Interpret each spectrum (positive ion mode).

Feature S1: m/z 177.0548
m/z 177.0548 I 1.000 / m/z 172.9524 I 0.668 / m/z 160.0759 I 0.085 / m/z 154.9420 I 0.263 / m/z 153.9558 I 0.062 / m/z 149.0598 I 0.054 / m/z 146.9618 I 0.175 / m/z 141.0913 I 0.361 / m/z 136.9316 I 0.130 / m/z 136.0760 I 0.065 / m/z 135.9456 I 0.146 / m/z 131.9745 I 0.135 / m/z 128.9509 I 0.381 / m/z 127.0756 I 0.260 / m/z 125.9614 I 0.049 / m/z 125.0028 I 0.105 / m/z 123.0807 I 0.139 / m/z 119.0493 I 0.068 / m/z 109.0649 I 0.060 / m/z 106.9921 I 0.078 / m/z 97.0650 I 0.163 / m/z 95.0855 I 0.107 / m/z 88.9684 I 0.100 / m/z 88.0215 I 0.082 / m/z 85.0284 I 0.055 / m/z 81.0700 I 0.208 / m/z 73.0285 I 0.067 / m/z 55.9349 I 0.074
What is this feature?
Best ion formula, uncertain: C10H9O3+. Much of the strong signal is not assigned to this ion. Observed at 1.3 min.

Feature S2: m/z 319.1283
m/z 319.1279 I 0.510 precursor / m/z 315.0783 I 0.064 / m/z 302.1217 I 0.188 / m/z 301.1183 I 1.000 C16H17N2O4+ (loss of H2O) / m/z 297.0684 I 0.061 / m/z 287.0843 I 0.067 / m/z 283.1642 I 0.067 / m/z 267.1233 I 0.054 / m/z 257.0920 I 0.089 C14H13N2O3+ (loss of C2H6O2) / m/z 229.0972 I 0.119 C13H13N2O2+ (loss of C3H6O3) / m/z 174.1132 I 0.076 / m/z 159.0764 I 0.060 C6H11N2O3+ (loss of C10H8O2) / m/z 136.0762 I 0.098 C8H10NO+ (loss of C8H9NO4) / m/z 130.0865 I 0.065 C6H12NO2+ (loss of C10H7NO3) / m/z 130.0506 I 0.057 C5H8NO3+ (loss of C11H11NO2) / m/z 127.0394 I 0.048 C6H7O3+ (loss of C10H12N2O2) / m/z 123.0442 I 0.079 C7H7O2+ (loss of C9H12N2O3) / m/z 111.0445 I 0.070 C6H7O2+ / m/z 98.1324 I 0.051 / m/z 95.0494 I 0.047 C6H7O+ / m/z 86.0966 I 0.115 C5H12N+ / m/z 86.0602 I 0.053 C4H8NO+ / m/z 84.0810 I 0.066 C5H10N+ / m/z 84.0446 I 0.053 C4H6NO+ / m/z 72.0812 I 0.102 C4H10N+ / m/z 70.0655 I 0.075 C4H8N+ / m/z 55.0548 I 0.046 C4H7+
Best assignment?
Best ion formula, uncertain: C16H19N2O5+. (p = 0.81). Observed at 1.3 min.
Structure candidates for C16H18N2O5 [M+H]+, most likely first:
OCc1cc2c([nH]c3ccccc32)c(C(O)C(O)C(O)CO)n1 (0.08)
1-(1H-perimidin-2-yl)pentane-1,2,3,4,5-pentol, OCC(O)C(O)C(O)C(O)C1=Nc2cccc3cccc(c23)N1 (0.05)
not listed (0.87)

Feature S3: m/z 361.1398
m/z 361.1410 I 0.124 precursor / m/z 342.0973 I 0.053 / m/z 315.1345 I 0.076 C17H19N2O4+ (loss of CH2O2) / m/z 288.1425 I 0.058 / m/z 287.1386 I 0.260 C16H19N2O3+ (loss of C2H2O3) / m/z 270.1129 I 0.064 C16H16NO3+ (loss of C2H5NO3) / m/z 244.1321 I 0.047 / m/z 200.1285 I 0.094 / m/z 182.1010 I 0.114 / m/z 181.0973 I 1.000 C9H13N2O2+ (loss of C9H8O4) / m/z 163.0391 I 0.064 C9H7O3+ (loss of C9H14N2O3) / m/z 116.0706 I 0.050 C5H10NO2+ / m/z 91.8890 I 0.043 / m/z 86.0966 I 0.057 C5H12N+ / m/z 84.0445 I 0.053 C4H6NO+ / m/z 81.0337 I 0.041 C5H5O+ / m/z 70.0654 I 0.066 C4H8N+
Which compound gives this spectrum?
Likely formula C18H20N2O6 ([M+H]+, ion C18H21N2O6+). (p = 0.89). Observed at 1.5 min.

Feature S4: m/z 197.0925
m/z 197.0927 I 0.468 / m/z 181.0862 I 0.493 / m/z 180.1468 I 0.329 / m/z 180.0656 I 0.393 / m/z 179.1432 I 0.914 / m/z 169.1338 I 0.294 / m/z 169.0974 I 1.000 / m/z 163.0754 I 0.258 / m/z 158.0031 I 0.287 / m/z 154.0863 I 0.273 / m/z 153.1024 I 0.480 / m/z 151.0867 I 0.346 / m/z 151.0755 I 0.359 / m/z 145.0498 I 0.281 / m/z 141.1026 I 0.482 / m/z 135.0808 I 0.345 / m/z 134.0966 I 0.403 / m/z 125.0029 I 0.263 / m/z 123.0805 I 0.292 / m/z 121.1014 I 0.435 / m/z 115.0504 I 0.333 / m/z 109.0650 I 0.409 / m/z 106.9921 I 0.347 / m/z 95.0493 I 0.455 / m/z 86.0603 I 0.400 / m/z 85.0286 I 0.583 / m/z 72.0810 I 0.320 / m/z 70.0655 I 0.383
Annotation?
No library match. No confident formula. Mass differences fit NH3 to 180.0656, CO to 169.0974, CO2 to 153.1024, CH2O2 to 151.0867. Low-mass fragments fit 169.0974 C8H13N2O2+, 154.0863 C8H12NO2+, 153.1024 C8H13N2O+, 151.0867 C8H11N2O+, 141.1026 C7H13N2O+, 135.0808 C9H11O+, 134.0966 C9H12N+, 123.0805 C8H11O+, 121.1014 C9H13+, 115.0504 C4H7N2O2+, 109.0650 C7H9O+, 95.0493 C6H7O+, 86.0603 C4H8NO+, 85.0286 C4H5O2+, 72.0810 C4H10N+, 70.0655 C4H8N+. Possible markers: 70.0655 (proline immonium). Observed at 1.7 min.

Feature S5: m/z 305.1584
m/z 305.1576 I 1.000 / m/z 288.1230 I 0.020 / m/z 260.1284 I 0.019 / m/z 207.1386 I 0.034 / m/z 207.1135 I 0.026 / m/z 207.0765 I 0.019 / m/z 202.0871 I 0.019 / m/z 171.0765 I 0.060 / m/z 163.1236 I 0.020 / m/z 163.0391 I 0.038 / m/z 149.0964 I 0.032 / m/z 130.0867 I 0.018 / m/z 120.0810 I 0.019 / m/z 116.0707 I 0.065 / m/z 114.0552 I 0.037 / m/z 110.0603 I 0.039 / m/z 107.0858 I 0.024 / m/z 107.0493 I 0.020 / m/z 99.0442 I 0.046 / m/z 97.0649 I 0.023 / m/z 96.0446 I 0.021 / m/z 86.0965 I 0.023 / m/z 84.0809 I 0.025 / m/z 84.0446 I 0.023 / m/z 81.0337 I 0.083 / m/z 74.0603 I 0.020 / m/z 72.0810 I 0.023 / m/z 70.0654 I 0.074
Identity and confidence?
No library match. No confident formula. Low-mass fragments fit 171.0765 C7H11N2O3+, 163.1236 C10H15N2+, 149.0964 C10H13O+, 130.0867 C6H12NO2+, 120.0810 C8H10N+, 116.0707 C5H10NO2+, 114.0552 C5H8NO2+, 110.0603 C6H8NO+, 107.0858 C8H11+, 107.0493 C7H7O+, 99.0442 C5H7O2+, 97.0649 C6H9O+, 96.0446 C5H6NO+, 86.0965 C5H12N+, 84.0809 C5H10N+, 84.0446 C4H6NO+, 81.0337 C5H5O+, 74.0603 C3H8NO+, 72.0810 C4H10N+, 70.0654 C4H8N+. Possible markers: 120.0810 (phenylalanine immonium), 86.0965 (leucine or isoleucine immonium), 84.0809 (lysine or pipecolate immonium). Observed at 1.9 min.

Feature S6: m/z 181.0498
m/z 163.0390 I 0.068 C9H7O3+ (loss of H2O) / m/z 159.9692 I 0.077 / m/z 141.9588 I 0.120 / m/z 140.0426 I 0.077 / m/z 139.0393 I 1.000 C7H7O3+ (loss of C2H2O) / m/z 136.0760 I 0.052 / m/z 131.9746 I 0.108 / m/z 123.0807 I 0.092 / m/z 113.9639 I 0.490 / m/z 111.0442 I 0.309 C6H7O2+ (loss of C3H2O2) / m/z 72.9374 I 0.041
Identity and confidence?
Likely formula C9H8O4 ([M+H]+, ion C9H9O4+). (p = 0.74). Observed at 2.1 min.

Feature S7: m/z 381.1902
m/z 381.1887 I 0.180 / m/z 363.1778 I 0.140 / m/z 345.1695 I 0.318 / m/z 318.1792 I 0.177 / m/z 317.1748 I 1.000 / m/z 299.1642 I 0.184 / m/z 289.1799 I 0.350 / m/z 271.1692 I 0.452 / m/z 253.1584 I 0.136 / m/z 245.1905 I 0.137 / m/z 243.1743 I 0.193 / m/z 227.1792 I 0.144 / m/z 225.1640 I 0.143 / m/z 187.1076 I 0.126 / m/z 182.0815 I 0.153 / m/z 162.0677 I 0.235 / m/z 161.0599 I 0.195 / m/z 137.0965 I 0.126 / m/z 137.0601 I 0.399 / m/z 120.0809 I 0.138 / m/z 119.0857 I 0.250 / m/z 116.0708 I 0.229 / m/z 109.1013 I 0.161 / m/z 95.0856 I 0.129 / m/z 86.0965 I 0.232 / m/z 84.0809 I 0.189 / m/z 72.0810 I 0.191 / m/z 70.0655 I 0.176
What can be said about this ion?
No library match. No confident formula. Mass differences fit 2 H2O to 345.1695, CH2O2 + H2O to 317.1748. Low-mass fragments fit 137.0965 C9H13O+, 137.0601 C8H9O2+, 120.0809 C8H10N+, 119.0857 C9H11+, 116.0708 C5H10NO2+, 109.1013 C8H13+, 95.0856 C7H11+, 86.0965 C5H12N+, 84.0809 C5H10N+, 72.0810 C4H10N+, 70.0655 C4H8N+. Possible markers: 86.0965 (leucine or isoleucine immonium), 84.0809 (lysine or pipecolate immonium), 70.0655 (proline immonium). Observed at 2.5 min.

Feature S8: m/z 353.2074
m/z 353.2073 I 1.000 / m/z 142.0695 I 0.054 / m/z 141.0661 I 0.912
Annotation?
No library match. Candidate ion formulas, none certain: C18H29N2O5+ (88% of fragment height). Low-mass fragments fit 141.0661 C6H9N2O2+. Observed at 2.7 min.
